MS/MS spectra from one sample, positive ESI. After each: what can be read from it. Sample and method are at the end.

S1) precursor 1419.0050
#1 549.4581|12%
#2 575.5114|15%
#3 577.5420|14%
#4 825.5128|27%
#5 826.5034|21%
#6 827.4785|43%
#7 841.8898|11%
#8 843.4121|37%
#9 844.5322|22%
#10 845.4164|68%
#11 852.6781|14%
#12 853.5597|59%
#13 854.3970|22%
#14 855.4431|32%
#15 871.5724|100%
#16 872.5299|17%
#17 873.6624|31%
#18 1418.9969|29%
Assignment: Tentative composition C77H146NO17P2+. This scan alone may not settle the call. Much of the strong signal is not assigned to this ion. Retention time: 1489 s.

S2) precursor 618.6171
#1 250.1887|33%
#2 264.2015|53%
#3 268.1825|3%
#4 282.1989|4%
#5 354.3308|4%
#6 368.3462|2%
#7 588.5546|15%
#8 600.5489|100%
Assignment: Composition C41H80NO2+; not identified further. This scan alone may not settle the call. Much of the strong signal is not assigned to this ion. Retention time: 1490 s.

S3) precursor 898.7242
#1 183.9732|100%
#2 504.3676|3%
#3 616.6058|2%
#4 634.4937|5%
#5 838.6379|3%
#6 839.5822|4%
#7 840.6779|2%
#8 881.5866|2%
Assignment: Composition C52H101NO8P+; not identified further. This scan alone may not settle the call. Much of the strong signal is not assigned to this ion. Retention time: 1492 s.

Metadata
Species: Homo sapiens
MS platform: LTQ Orbitrap Velos
Sample: method: positive ion mode lipidomics, LC-MS/MS; time: 24 h post infection; strain: Huh7 cell line; treatment: mock infection; material: cultured cells (lipid extract)
Dataset: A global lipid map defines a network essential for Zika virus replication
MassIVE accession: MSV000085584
